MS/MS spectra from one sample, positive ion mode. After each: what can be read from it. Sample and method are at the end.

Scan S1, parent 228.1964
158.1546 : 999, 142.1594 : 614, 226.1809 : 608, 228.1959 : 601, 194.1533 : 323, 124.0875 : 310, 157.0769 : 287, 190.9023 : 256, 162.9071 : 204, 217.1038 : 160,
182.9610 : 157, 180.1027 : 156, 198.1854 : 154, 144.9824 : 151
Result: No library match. Formula candidates: C13H26NO2+, score 0.57. The first would be C13H25NO2 as [M+H]+. If C13H26NO2+: fragments: 198.1854 C12H24NO+, 194.1533 C12H20NO+, 158.1546 C9H20NO+, 142.1594 C9H20N+. Precursor loses CH2O to 198.1854. RT = 1125 s

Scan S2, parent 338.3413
338.3416 : 999 <C22H44NO+ (precursor)>, 97.1013 : 204 <C7H13+>, 321.3132 : 175 <C22H41O+ (NH3 lost)>, 83.0859 : 156 <C6H11+>, 95.0854 : 141 <C7H11+>, 81.0702 : 100 <C6H9+>, 121.1014 : 93 <C9H13+>, 100.0754 : 93 <C5H10NO+>, 111.0804 : 84 <C7H11O+>, 303.3039 : 76 <C22H39+ (H2O + NH3 lost)>,
93.0694 : 74 <C7H9+>, 69.0700 : 73 <C5H9+>, 114.0918 : 71 <C6H12NO+>, 111.1172 : 71 <C8H15+>
Result: Ion C22H44NO+, likely [M+H]+ of C22H43NO; structure open. Likely class: Fatty Acyls. Estimated probability 0.95. RT = 1341 s

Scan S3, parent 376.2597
376.2593 : 999 <C21H34N3O3+ (precursor)>, 292.2019 : 224 <C16H26N3O2+ (C5H8O lost)>, 209.1286 : 203 <C11H17N2O2+>, 302.1866 : 170 <C17H24N3O2+ (C4H10O lost)>, 275.1755 : 112 <C16H23N2O2+>, 218.1289 : 103 <C12H16N3O+>, 293.1870 : 87 <C16H25N2O3+ (C5H9N lost)>, 208.1447 : 69 <C11H18N3O+>, 125.0714 : 42 <C6H9N2O+>, 126.0553 : 39 <C6H8NO2+>,
303.1896 : 31, 219.1130 : 29 <C12H15N2O2+>, 191.1180 : 25 <C11H15N2O+>, 210.1313 : 22
Result: [M+H]+ of C21H33N3O3, probably CC(C)(C)C(=O)Nc1cc(NC(=O)C(C)(C)C)cc(NC(=O)C(C)(C)C)c1. Likely class: Benzene and substituted derivatives. Estimated probability 0.71. RT = 568 s.
Chance of each structure for C21H33N3O3 [M+H]+: 0.71 CC(C)(C)C(=O)Nc1cc(NC(=O)C(C)(C)C)cc(NC(=O)C(C)(C)C)c1; 0.29 other

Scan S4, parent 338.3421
338.3417 : 999 <C22H44NO+ (precursor)>, 83.0857 : 202 <C6H11+>, 97.1012 : 191 <C7H13+>, 321.3151 : 175 <C22H41O+ (NH3 lost)>, 95.0862 : 102 <C7H11+>, 100.0762 : 98 <C5H10NO+>, 69.0707 : 93 <C5H9+>, 303.3047 : 87 <C22H39+ (H2O + NH3 lost)>, 81.0701 : 82 <C6H9+>, 93.0704 : 77 <C7H9+>,
135.1172 : 76 <C10H15+>, 114.0918 : 71 <C6H12NO+>, 97.0650 : 69 <C6H9O+>, 109.1014 : 66 <C8H13+>
Result: Ion C22H44NO+, likely [M+H]+ of C22H43NO; structure open. Likely class: Fatty Acyls. Estimated probability 0.96. RT = 1092 s

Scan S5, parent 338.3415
338.3418 : 999 <C22H44NO+ (precursor)>, 83.0856 : 213 <C6H11+>, 321.3160 : 186 <C22H41O+ (NH3 lost)>, 97.1013 : 184 <C7H13+>, 69.0704 : 140 <C5H9+>, 95.0857 : 119 <C7H11+>, 88.0759 : 113 <C4H10NO+>, 81.0703 : 104 <C6H9+>, 114.0913 : 101 <C6H12NO+>, 100.0763 : 101 <C5H10NO+>,
93.0699 : 92 <C7H9+>, 303.3046 : 84 <C22H39+ (H2O + NH3 lost)>, 111.0806 : 81 <C7H11O+>, 121.1012 : 79 <C9H13+>
Result: Ion C22H44NO+, likely [M+H]+ of C22H43NO; structure open. Likely class: Fatty Acyls. Estimated probability 0.95. RT = 1151 s

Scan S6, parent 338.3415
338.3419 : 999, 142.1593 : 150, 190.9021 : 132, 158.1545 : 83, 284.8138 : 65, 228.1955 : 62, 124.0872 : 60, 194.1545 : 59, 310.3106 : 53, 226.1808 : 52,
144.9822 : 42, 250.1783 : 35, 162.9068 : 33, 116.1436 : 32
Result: Tentative composition C22H44NO+. RT = 1244 s

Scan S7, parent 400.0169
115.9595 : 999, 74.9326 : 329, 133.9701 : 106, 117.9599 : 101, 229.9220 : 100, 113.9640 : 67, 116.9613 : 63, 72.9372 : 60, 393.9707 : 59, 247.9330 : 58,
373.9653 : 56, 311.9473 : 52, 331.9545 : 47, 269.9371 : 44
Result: Reads as inorganic or metal-containing ion. Estimated probability 0.80. RT = 1406 s

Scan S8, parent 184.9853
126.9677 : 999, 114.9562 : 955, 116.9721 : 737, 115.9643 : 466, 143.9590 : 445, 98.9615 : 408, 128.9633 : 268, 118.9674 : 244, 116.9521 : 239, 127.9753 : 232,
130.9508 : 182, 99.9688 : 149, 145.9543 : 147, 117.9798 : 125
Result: Reads as inorganic or metal-containing ion. Estimated probability 0.80. RT = 1370 s

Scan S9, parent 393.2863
376.2595 : 999 <C21H34N3O3+ (NH3 lost)>, 377.2623 : 224, 302.1874 : 166, 292.2028 : 127 <C16H26N3O2+>, 293.1873 : 122 <C16H25N2O3+>, 209.1298 : 58 <C11H17N2O2+>, 275.1754 : 39, 218.1289 : 23
Result: Tentatively CC(C)(C)C(=O)Nc1cc(NC(=O)C(C)(C)C)cc(NC(=O)C(C)(C)C)c1 (C21H33N3O3, [M+NH4]+). Likely class: Benzene and substituted derivatives. Estimated probability 0.67. RT = 568 s.
Chance of each structure for C21H33N3O3 [M+NH4]+: 0.67 CC(C)(C)C(=O)Nc1cc(NC(=O)C(C)(C)C)cc(NC(=O)C(C)(C)C)c1; 0.05 N-[3,5-bis(2-methylbutanoylamino)phenyl]-2-methylbutanamide, CCC(C)C(=O)Nc1cc(NC(=O)C(C)CC)cc(NC(=O)C(C)CC)c1; 0.28 other

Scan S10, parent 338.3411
338.3416 : 999 <C22H44NO+ (precursor)>, 321.3154 : 218 <C22H41O+ (NH3 lost)>, 83.0855 : 208 <C6H11+>, 97.1005 : 165 <C7H13+>, 95.0854 : 139 <C7H11+>, 114.0911 : 108 <C6H12NO+>, 111.1167 : 89 <C8H15+>, 81.0694 : 87 <C6H9+>, 107.0852 : 85 <C8H11+>, 135.1167 : 74 <C10H15+>,
93.0697 : 73 <C7H9+>, 121.1011 : 71 <C9H13+>, 111.0807 : 70 <C7H11O+>, 303.3066 : 70 <C22H39+ (H2O + NH3 lost)>
Result: Ion C22H44NO+, likely [M+H]+ of C22H43NO; structure open. Likely class: Fatty Acyls. Estimated probability 0.95. RT = 1313 s

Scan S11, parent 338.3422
338.3417 : 999 <C22H44NO+ (precursor)>, 321.3151 : 197 <C22H41O+ (NH3 lost)>, 83.0859 : 181 <C6H11+>, 97.1015 : 144 <C7H13+>, 95.0859 : 98 <C7H11+>, 303.3049 : 86 <C22H39+ (H2O + NH3 lost)>, 69.0701 : 85 <C5H9+>, 114.0917 : 75 <C6H12NO+>, 81.0703 : 74 <C6H9+>, 93.0701 : 72 <C7H9+>,
100.0761 : 71 <C5H10NO+>, 97.0653 : 66 <C6H9O+>, 109.1018 : 63 <C8H13+>, 121.1019 : 62 <C9H13+>
Result: Ion C22H44NO+, likely [M+H]+ of C22H43NO; structure open. Likely class: Fatty Acyls. Estimated probability 0.96. RT = 1066 s

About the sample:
Instrument: impact II
Run details: method: positive mode, impact II; run type: blank
Dataset: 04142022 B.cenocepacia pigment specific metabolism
